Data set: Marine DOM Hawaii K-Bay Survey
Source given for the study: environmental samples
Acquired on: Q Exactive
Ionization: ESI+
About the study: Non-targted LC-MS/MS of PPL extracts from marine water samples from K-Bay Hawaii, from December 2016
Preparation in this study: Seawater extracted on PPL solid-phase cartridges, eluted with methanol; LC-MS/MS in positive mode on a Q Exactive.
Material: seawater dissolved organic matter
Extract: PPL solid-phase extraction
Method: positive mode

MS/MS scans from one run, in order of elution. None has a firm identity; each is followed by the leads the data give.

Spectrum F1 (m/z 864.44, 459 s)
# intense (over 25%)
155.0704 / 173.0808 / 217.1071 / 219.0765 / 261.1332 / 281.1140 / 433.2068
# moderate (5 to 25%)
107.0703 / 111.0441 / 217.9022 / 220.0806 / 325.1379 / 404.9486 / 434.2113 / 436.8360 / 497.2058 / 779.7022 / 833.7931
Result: Low-mass fragments fit 155.0704 C8H11O3+, 111.0441 C6H7O2+, 107.0703 C4H11O3+.

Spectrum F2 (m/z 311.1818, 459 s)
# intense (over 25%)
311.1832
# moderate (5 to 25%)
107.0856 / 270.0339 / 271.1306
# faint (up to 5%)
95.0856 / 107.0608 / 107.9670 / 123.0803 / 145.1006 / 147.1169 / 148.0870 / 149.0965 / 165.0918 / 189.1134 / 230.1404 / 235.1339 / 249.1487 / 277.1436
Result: Low-mass fragments fit 148.0870 C8H10N3+, 147.1169 C11H15+, 145.1006 C11H13+, 107.0856 C8H11+, 107.0608 C6H7N2+, 95.0856 C7H11+.

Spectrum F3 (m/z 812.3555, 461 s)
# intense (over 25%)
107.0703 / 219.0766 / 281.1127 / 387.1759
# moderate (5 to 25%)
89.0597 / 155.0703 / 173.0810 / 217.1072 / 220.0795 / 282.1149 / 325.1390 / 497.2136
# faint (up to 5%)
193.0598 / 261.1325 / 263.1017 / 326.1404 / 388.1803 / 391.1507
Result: Low-mass fragments fit 173.0810 C8H13O4+, 155.0703 C8H11O3+, 107.0703 C4H11O3+, 89.0597 C4H9O2+.

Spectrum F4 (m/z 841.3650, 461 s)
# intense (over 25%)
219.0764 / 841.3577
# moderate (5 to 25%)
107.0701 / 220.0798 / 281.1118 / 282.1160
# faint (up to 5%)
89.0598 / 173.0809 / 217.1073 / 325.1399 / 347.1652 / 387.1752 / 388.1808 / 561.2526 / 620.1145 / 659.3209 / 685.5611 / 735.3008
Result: Low-mass fragments fit 107.0701 C4H11O3+, 89.0598 C4H9O2+.

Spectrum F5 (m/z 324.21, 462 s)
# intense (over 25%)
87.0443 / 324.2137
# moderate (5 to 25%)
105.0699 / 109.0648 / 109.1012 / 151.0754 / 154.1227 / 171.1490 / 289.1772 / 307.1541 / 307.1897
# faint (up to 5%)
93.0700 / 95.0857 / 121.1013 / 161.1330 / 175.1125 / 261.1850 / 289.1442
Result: Low-mass fragments fit 161.1330 C12H17+, 154.1227 C9H16NO+, 121.1013 C9H13+, 109.1012 C8H13+, 109.0648 C7H9O+, 105.0699 C8H9+, 95.0857 C7H11+, 93.0700 C7H9+, 87.0443 C4H7O2+.

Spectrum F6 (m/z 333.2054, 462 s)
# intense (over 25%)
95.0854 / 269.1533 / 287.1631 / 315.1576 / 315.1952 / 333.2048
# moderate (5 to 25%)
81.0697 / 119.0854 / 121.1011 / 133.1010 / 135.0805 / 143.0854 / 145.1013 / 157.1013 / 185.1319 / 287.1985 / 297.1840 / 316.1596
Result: Low-mass fragments fit 157.1013 C12H13+, 145.1013 C11H13+, 143.0854 C11H11+, 135.0805 C9H11O+, 133.1010 C10H13+, 121.1011 C9H13+, 119.0854 C9H11+, 95.0854 C7H11+, 81.0697 C6H9+.

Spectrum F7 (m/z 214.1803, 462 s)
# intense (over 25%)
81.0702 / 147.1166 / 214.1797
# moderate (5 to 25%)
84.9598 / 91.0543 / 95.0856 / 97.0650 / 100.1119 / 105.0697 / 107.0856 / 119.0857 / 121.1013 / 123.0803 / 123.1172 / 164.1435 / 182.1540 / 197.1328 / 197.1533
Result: Low-mass fragments fit 123.1172 C9H15+, 100.1119 C6H14N+, 97.0650 C6H9O+, 95.0856 C7H11+, 81.0702 C6H9+.

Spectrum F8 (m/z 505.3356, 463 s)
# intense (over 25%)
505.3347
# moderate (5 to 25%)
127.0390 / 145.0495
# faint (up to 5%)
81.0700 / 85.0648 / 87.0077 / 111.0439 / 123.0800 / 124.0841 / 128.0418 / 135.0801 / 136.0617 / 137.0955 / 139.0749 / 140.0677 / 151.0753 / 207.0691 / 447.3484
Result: Low-mass fragments fit 136.0617 C5H6N5+, 127.0390 C6H7O3+, 87.0077 C3H3O3+, 81.0700 C6H9+.
